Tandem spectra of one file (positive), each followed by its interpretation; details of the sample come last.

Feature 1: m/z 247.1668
  87.046 = 6
  107.062 = 14
  121.076 = 4 [C7H9N2+]
  124.088 = 100 [C6H10N3+]
  125.088 = 13
  134.083 = 6
  142.064 = 4
  147.078 = 5
  148.087 = 32 [C8H10N3+ (loss of C4H9N3)]
  149.047 = 5
  149.089 = 4
  150.110 = 5
  154.079 = 5
  158.088 = 4
  160.094 = 4
  165.113 = 27 [C8H13N4+ (loss of C4H6N2)]
  170.956 = 4
  171.057 = 5
  173.099 = 4
  187.088 = 5
  189.078 = 4
  189.110 = 6
  204.118 = 4
  206.140 = 7 [C10H16N5+ (loss of C2H3N)]
  211.877 = 4
  212.140 = 4
  227.117 = 6
  228.119 = 5
Which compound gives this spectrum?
Best ion formula, uncertain: C12H19N6+. (p = 0.74). It comes off at 9.2 min.

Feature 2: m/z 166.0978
  83.061 = 10 [C4H7N2+ (loss of C4H5NO)]
  91.058 = 11
  95.059 = 9 [C5H7N2+ (loss of C3H5NO)]
  97.076 = 9 [C5H9N2+ (loss of C3H3NO)]
  104.049 = 8 [C7H6N+ (loss of CH6N2O)]
  106.902 = 6
  107.059 = 30 [C6H7N2+ (loss of C2H5NO)]
  108.058 = 10
  109.078 = 9
  118.069 = 14
  122.074 = 8
  123.090 = 9
  124.086 = 100 [C6H10N3+ (loss of C2H2O)]
  125.087 = 5
  126.051 = 8
  126.095 = 6
  131.084 = 8
  136.108 = 10
  137.069 = 7 [C7H9N2O+ (loss of CH3N)]
  137.102 = 6
  139.083 = 6
  147.061 = 7
  147.090 = 5
  148.092 = 13
  150.105 = 7
  151.110 = 7
  164.101 = 8
  164.121 = 7
Best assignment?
Best ion formula, uncertain: C8H12N3O+. (p = 0.57). It comes off at 9.1 min.

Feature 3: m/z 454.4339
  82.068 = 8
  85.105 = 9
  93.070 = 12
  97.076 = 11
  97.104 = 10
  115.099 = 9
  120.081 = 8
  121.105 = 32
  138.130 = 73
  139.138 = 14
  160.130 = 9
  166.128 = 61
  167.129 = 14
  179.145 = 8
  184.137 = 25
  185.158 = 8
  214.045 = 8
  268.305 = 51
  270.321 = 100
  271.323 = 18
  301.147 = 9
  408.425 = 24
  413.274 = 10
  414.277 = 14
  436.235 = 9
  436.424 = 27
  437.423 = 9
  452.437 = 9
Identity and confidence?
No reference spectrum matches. No confident formula. Precursor loses H2O to 436.424. Fragments with one fitting formula: 120.081 C8H10N+, 97.076 C5H9N2+, 93.070 C7H9+. It comes off at 9.6 min.

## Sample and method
Listed for the study as a whole: Homo sapiens, Rattus norvegicus
Instrument: maXis
Preparation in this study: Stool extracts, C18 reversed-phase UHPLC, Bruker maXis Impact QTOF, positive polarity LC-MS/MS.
Material: stool
Method: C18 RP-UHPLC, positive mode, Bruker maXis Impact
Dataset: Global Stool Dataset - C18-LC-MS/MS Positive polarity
Keywords: Stool
MassIVE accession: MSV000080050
